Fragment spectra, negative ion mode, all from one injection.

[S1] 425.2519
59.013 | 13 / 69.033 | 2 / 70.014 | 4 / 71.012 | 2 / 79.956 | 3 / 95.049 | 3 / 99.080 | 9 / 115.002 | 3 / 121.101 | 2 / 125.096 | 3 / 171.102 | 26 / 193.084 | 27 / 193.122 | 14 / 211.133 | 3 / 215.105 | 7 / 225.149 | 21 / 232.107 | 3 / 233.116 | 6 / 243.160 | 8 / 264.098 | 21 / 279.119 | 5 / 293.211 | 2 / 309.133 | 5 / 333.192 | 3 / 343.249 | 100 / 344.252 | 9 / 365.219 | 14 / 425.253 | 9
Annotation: Unknown. CE 27.5.

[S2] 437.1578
57.033 | 7 / 59.013 | 34 / 71.012 | 31 / 85.028 | 9 / 87.007 | 9 / 89.023 | 14 / 96.969 | 11 / 101.023 | 17 / 134.036 | 9 C6H4N3O- / 136.015 | 17 / 149.059 | 9 / 151.039 | 22 C6H5N3O2-• / 161.044 | 12 / 165.019 | 10 / 180.042 | 8 C7H6N3O3- / 191.055 | 10 / 195.065 | 8 C8H9N3O3-• / 203.107 | 29 C13H15O2- / 211.075 | 19 C12H9N3O-• / 212.079 | 12 C7H10N5O3- / 213.081 | 14 / 221.118 | 63 C11H15N3O2-• / 231.066 | 8 C13H11O4- / 257.071 | 7 / 258.076 | 8 C12H10N4O3-• / 276.087 | 8 C12H12N4O4-• / 401.180 | 14 / 437.158 | 100 C21H21N6O5- (precursor)
Annotation: Ion formula probably C21H21N6O5-. Confidence 0.59. CE 27.5.

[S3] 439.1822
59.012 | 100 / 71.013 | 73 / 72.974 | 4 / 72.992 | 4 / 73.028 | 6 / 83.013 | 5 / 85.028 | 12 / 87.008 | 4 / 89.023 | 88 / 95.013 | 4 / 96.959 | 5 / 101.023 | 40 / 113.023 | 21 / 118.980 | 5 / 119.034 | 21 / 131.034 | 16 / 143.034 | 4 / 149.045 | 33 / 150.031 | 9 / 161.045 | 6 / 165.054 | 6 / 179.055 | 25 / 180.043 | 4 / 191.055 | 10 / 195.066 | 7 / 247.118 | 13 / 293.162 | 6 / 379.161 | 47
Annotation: Mass differences fit C2H4O2 to 379.161. By mass alone: 150.031 C6H4N3O2-. CE 27.5.

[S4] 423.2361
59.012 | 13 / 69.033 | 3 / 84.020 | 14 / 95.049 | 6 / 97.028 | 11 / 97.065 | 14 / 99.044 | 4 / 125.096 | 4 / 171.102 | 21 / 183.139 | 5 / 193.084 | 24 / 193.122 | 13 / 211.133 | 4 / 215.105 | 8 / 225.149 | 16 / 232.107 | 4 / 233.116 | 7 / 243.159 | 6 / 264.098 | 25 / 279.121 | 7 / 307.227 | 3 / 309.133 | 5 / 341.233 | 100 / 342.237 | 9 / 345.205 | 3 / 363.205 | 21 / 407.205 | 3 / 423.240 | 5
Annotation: Not annotated. CE 27.5.

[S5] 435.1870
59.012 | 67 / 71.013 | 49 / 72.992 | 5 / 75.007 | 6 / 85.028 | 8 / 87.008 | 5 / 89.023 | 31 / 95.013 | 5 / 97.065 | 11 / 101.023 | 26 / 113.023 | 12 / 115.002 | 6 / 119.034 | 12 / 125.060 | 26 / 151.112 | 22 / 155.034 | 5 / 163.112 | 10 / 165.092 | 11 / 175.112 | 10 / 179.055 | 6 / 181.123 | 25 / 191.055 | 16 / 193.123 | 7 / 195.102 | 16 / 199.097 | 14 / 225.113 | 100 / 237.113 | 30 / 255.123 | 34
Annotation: Ion C19H31O11-, likely [M-H]- of C19H32O11; structure open. CE 27.5.

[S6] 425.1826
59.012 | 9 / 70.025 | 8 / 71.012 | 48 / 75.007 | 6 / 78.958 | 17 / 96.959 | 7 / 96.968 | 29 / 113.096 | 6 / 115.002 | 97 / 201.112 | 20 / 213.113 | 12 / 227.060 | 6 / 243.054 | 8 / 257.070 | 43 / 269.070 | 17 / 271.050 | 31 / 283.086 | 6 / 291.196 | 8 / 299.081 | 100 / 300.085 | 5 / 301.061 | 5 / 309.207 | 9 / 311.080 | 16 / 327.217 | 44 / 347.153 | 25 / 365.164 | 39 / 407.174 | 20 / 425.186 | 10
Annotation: Mass differences fit H2O to 407.174. Tentative formulas, best first: C22H25N4O5- (78% of fragment height). The first would be C22H26N4O5 as [M-H]-. If C22H25N4O5-: main product ions: 407.174 C22H23N4O4-, 347.153 C20H19N4O2-, 243.054 C11H7N4O3-, 213.113 C11H17O4-. CE 27.5.

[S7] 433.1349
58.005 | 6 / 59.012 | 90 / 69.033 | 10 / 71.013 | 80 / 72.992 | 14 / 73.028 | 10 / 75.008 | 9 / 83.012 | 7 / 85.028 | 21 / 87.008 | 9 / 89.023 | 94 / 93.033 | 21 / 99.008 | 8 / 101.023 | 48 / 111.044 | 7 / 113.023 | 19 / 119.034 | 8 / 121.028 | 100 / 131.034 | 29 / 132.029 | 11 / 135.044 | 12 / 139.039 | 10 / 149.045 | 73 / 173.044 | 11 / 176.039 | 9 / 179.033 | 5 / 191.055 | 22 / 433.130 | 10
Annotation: Ion C18H25O12-, likely [M-H]- of C18H26O12; structure open. CE 27.5.

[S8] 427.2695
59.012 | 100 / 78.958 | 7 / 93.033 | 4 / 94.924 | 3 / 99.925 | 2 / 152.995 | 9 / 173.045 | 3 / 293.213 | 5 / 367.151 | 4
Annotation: Ion formula probably C23H39O7-. CE 27.5.

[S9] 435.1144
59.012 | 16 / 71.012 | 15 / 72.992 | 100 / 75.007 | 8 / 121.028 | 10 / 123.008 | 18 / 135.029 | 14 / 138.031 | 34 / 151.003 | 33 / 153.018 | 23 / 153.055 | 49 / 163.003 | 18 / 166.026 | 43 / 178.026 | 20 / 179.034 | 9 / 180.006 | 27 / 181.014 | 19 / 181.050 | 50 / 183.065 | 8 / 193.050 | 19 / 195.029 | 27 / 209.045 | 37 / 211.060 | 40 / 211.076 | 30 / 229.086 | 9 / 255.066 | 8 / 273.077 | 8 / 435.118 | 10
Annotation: By mass alone: 166.026 C6H4N3O3-, 138.031 C5H4N3O2-. CE 27.5.

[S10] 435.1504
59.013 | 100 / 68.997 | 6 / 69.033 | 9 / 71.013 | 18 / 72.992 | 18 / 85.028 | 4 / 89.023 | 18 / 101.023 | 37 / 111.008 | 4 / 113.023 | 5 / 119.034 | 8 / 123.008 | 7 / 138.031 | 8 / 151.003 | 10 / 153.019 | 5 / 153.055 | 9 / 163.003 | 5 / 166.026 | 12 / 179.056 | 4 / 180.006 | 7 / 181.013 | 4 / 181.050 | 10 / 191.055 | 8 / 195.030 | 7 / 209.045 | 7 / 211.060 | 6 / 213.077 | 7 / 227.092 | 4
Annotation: By mass alone: 166.026 C6H4N3O3-, 138.031 C5H4N3O2-. CE 27.5.

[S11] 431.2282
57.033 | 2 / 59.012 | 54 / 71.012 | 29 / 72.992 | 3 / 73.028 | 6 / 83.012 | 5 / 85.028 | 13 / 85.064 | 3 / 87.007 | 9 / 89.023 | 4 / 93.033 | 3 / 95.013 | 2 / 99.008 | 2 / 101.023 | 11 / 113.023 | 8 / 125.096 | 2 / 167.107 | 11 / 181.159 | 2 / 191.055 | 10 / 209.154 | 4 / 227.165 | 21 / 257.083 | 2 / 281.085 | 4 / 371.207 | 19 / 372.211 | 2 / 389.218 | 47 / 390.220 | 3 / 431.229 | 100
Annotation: Ion formula C21H35O9-; adduct and structure open. CE 27.5.

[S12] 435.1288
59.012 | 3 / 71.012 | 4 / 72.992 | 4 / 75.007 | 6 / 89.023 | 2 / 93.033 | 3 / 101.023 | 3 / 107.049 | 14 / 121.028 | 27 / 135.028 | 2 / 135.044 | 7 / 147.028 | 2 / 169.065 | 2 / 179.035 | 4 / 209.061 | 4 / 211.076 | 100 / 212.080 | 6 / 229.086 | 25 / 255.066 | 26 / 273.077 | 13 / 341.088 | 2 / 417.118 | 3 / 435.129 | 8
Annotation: Mass differences fit C6H10O5 to 273.077, C6H12O6 to 255.066. Tentative formulas, best first: C15H24N4O9P- (93% of fragment height). CE 27.5.

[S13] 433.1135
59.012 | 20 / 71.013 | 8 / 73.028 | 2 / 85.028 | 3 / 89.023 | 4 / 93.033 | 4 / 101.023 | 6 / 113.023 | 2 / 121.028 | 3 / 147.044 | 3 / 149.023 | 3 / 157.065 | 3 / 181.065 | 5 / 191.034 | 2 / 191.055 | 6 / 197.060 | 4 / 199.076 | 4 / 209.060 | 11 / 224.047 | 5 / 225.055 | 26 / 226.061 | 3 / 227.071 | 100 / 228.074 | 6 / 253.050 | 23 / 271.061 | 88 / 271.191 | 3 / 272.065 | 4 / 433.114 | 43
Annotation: Mass differences fit C6H10O5 to 271.061, C6H12O6 to 253.050. CE 27.5.

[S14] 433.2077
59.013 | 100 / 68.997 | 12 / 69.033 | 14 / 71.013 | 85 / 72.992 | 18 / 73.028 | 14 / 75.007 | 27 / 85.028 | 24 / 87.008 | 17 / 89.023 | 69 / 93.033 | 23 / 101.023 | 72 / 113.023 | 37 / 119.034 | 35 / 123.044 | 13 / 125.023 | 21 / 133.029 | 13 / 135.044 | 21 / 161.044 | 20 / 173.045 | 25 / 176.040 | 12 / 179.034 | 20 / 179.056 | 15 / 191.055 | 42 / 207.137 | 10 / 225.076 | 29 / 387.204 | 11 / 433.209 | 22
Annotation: Ion formula probably C20H33O10-. This spectrum alone may not be enough to confirm it. CE 27.5.

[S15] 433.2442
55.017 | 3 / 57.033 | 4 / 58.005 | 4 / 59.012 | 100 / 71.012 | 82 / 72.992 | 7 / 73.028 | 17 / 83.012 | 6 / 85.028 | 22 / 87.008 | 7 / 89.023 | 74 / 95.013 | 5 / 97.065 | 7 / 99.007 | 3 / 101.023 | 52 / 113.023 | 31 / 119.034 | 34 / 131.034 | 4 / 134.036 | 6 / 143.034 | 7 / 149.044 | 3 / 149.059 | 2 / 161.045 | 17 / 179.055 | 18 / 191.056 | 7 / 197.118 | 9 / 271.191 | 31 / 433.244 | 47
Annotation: Mass differences fit C6H10O5 to 271.191. By mass alone: 134.036 C6H4N3O-. CE 27.5.

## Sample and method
Organism listed for the study: Hydrangea macrophylla
Mass spectrometer: Q Exactive
Dataset: Reference metabolome of Hydrangea macrophylla, several tissues, redundant spectra removed
